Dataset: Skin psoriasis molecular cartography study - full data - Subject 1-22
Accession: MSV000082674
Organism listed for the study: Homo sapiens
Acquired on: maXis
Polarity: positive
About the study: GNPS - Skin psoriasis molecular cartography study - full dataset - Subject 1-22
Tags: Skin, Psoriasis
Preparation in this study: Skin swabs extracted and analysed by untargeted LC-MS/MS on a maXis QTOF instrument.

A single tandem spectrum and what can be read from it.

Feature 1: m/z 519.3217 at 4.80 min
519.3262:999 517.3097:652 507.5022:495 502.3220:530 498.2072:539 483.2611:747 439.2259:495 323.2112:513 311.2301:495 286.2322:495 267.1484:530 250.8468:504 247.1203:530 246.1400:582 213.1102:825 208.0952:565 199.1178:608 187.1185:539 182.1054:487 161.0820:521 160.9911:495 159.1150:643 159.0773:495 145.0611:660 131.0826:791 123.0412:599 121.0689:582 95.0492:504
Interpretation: Tentative composition C30H45O7+. The selected precursor is its M+2 isotope peak.
